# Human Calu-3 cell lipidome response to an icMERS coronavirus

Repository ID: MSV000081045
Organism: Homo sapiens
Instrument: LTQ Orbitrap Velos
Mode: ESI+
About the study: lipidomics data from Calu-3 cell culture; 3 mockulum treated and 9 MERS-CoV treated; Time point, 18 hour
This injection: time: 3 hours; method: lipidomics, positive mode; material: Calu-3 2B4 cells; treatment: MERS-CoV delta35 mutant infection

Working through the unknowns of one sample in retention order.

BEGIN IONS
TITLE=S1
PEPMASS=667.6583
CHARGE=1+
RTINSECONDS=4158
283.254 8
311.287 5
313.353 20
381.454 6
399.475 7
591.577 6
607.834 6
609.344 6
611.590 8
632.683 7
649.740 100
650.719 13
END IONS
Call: Best ion formula, uncertain: C43H87O4+. This scan alone may not settle the call. Much of the strong signal is not assigned to this ion.

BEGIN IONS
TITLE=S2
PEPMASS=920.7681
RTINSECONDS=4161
311.256 6
575.600 100
621.579 11 C40H77O4+
649.622 11
903.839 29
END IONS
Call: Best ion formula, uncertain: C59H102NO6+. (p = 0.83)

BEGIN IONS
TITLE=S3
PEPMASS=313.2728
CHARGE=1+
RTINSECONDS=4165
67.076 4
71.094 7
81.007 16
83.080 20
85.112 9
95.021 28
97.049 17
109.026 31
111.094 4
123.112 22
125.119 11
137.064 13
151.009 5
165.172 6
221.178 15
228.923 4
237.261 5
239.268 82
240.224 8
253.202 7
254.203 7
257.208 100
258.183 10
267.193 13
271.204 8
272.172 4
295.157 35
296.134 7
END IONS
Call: Ion formula C19H37O3+; adduct and structure open. This scan alone may not settle the call.

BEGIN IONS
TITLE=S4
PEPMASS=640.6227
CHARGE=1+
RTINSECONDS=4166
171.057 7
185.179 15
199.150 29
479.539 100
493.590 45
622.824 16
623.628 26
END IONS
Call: Best ion formula, uncertain: C40H82NO4+.

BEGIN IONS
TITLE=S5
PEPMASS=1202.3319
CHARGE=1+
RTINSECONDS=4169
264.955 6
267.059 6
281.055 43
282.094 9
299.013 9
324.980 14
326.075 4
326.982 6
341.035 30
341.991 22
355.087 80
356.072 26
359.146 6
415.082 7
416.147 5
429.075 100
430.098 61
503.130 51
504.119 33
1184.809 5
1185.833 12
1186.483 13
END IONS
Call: Reads as siloxane background ion. This scan alone may not settle the call. (p = 0.93)

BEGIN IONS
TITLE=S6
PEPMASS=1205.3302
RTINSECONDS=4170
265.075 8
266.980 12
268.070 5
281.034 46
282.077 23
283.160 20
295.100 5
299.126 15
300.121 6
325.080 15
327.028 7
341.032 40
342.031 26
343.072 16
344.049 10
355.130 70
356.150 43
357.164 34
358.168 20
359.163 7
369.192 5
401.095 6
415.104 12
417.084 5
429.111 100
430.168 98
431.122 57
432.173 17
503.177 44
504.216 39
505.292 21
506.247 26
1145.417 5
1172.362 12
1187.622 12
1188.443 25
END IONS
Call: Reads as siloxane background ion. This scan alone may not settle the call. (p = 0.93)

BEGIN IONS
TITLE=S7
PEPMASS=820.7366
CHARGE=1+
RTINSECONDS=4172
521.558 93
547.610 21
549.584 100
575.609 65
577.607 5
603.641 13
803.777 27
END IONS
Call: Best ion formula, uncertain: C51H98NO6+. This scan alone may not settle the call.

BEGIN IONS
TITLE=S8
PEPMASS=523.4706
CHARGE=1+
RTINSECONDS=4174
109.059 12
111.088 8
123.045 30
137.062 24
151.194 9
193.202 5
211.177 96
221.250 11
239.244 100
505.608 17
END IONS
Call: Ion formula C33H63O4+; adduct and structure open. This scan alone may not settle the call.

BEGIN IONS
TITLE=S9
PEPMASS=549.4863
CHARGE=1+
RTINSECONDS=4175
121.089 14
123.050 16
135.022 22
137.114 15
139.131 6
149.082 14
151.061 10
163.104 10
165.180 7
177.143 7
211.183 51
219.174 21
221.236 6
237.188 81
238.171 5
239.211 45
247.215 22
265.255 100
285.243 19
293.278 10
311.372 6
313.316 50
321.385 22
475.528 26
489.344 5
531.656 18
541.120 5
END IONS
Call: Best ion formula, uncertain: C35H65O4+. This scan alone may not settle the call.

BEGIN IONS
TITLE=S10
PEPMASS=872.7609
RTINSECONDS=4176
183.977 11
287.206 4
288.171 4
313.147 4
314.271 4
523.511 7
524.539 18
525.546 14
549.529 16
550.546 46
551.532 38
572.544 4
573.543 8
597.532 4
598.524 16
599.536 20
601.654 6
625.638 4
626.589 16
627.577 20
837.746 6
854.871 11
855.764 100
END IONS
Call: Best ion formula, uncertain: C55H100NO6+. What was isolated is the M+2 isotope of that ion.

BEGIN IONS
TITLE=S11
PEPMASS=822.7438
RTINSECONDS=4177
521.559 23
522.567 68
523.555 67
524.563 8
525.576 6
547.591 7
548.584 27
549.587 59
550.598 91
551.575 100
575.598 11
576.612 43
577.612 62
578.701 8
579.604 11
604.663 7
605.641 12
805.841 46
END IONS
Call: Best ion formula, uncertain: C51H98NO6+. What was isolated is the M+2 isotope of that ion.

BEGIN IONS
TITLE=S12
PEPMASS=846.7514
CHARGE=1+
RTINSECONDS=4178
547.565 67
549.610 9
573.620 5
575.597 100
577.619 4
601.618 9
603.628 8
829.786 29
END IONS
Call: Best ion formula, uncertain: C53H100NO6+. This scan alone may not settle the call. (p = 0.84)

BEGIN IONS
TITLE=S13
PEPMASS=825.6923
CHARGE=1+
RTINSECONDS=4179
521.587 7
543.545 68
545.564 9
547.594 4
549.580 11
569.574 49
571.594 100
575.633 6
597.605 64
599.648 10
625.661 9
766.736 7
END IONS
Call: Ion formula C51H94NaO6+; adduct and structure open. This scan alone may not settle the call.

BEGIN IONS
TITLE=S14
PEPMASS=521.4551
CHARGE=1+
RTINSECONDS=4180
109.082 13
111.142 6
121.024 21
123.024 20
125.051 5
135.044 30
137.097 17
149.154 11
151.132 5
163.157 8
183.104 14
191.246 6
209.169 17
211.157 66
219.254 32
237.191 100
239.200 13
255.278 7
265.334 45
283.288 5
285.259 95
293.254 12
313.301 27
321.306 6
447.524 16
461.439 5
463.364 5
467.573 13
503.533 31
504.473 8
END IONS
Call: Best ion formula, uncertain: C33H61O4+. This scan alone may not settle the call.

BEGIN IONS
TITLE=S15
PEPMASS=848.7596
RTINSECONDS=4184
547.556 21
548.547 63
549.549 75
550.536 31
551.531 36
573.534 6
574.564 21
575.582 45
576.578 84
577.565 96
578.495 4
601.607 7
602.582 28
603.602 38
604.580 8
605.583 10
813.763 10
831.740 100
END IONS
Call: Best ion formula, uncertain: C53H100NO6+. What was isolated is the M+2 isotope of that ion.

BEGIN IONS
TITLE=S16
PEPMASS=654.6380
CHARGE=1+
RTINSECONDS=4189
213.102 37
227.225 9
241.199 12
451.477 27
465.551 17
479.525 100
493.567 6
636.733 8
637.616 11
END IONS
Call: Best ion formula, uncertain: C41H84NO4+.
